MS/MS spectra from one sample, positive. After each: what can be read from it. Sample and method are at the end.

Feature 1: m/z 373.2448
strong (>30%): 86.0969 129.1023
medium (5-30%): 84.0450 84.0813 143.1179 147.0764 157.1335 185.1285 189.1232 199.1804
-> Likely formula C17H32N4O5 ([M+H]+, ion C17H33N4O5+). (p = 0.86). tR 3.2 min.
Assigned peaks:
- 84.0450 C4H6NO+
- 84.0813 C5H10N+
- 86.0969 C5H12N+
- 129.1023 C6H13N2O+
- 143.1179 C7H15N2O+
- 147.0764 C5H11N2O3+
- 157.1335 C8H17N2O+
- 185.1285 C9H17N2O2+
- 189.1232 C8H17N2O3+
- 199.1804 C11H23N2O+

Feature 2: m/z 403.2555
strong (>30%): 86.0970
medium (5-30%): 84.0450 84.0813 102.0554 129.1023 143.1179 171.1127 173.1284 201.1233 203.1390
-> Tentative composition C18H35N4O6+. (p = 0.60). tR 3.3 min.
Assigned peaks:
- 84.0450 C4H6NO+
- 84.0813 C5H10N+
- 86.0970 C5H12N+
- 102.0554 C4H8NO2+
- 129.1023 C6H13N2O+
- 143.1179 C7H15N2O+
- 171.1127 C8H15N2O2+
- 173.1284 C8H17N2O2+
- 201.1233 C9H17N2O3+
- 203.1390 C9H19N2O3+

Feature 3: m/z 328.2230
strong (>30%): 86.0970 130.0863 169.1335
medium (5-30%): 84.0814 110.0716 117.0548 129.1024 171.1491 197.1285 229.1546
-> Likely formula C16H29N3O4 ([M+H]+, ion C16H30N3O4+). (p = 0.77). tR 3.4 min.
Assigned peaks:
- 84.0814 C5H10N+
- 86.0970 C5H12N+
- 110.0716 C5H8N3+
- 117.0548 C5H9O3+
- 129.1024 C6H13N2O+
- 130.0863 C6H12NO2+
- 169.1335 C9H17N2O+
- 171.1491 C9H19N2O+
- 197.1285 C10H17N2O2+
- 229.1546 C11H21N2O3+

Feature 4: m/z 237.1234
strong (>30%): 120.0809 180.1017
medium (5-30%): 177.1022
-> [M+H]+ of C12H16N2O3; probably methyl (2S)-2-[(2-aminoacetyl)amino]-3-phenylpropanoate, COC(=O)C(Cc1ccccc1)NC(=O)CN or a near isomer. Class: Carboxylic acids and derivatives. (p = 0.75). tR 3.5 min.
Assigned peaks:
- 177.1022 C10H13N2O+
- 180.1017 C10H14NO2+
Structure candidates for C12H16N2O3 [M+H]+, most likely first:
- methyl (2S)-2-[(2-aminoacetyl)amino]-3-phenylpropanoate, COC(=O)C(Cc1ccccc1)NC(=O)CN (0.75)
- something else (0.25)

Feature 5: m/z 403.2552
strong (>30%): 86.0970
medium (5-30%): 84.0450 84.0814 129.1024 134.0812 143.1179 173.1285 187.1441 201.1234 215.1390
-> Likely formula C18H34N4O6 ([M+H]+, ion C18H35N4O6+). (p = 0.82). tR 3.5 min.
Assigned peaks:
- 84.0450 C4H6NO+
- 84.0814 C5H10N+
- 86.0970 C5H12N+
- 129.1024 C6H13N2O+
- 134.0812 C5H12NO3+
- 143.1179 C7H15N2O+
- 173.1285 C8H17N2O2+
- 187.1441 C9H19N2O2+
- 201.1234 C9H17N2O3+
- 215.1390 C10H19N2O3+

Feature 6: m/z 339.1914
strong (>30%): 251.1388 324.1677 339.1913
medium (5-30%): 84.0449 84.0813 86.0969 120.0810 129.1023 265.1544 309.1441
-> Tentative composition C17H27N2O5+. This scan alone may not settle the call. (p = 0.77). tR 3.6 min.
Assigned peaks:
- 84.0449 C4H6NO+
- 84.0813 C5H10N+
- 86.0969 C5H12N+
- 129.1023 C6H13N2O+
- 251.1388 C13H19N2O3+
- 265.1544 C14H21N2O3+
- 309.1441 C15H21N2O5+
- 324.1677 C16H24N2O5+•
- 339.1913 precursor

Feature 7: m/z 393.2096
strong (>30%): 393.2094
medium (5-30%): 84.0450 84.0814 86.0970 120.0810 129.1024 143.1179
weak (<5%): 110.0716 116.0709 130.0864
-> Low-mass fragments fit 143.1179 C7H15N2O+, 130.0864 C6H12NO2+, 129.1024 C6H13N2O+, 116.0709 C5H10NO2+, 110.0716 C5H8N3+, 86.0970 C5H12N+, 84.0814 C5H10N+, 84.0450 C4H6NO+. Commonly read as 110.0716 (histidine immonium), 86.0970 (leucine or isoleucine immonium), 84.0814 (lysine or pipecolate immonium), though other structures fit. Formula candidates: C14H29N6O7+ 0.15. tR 3.6 min.

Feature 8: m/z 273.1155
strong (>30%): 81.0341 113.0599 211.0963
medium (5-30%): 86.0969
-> Low-mass fragments fit 113.0599 C6H9O2+, 81.0341 C5H5O+. tR 3.7 min.

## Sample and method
Species named by the depositors: Lingulodinium
Mass spectrometer: Q Exactive
Sample: material: seawater dissolved organic matter (PPL extracted); method: positive mode; setting: coastal pier, red tide bloom
Study: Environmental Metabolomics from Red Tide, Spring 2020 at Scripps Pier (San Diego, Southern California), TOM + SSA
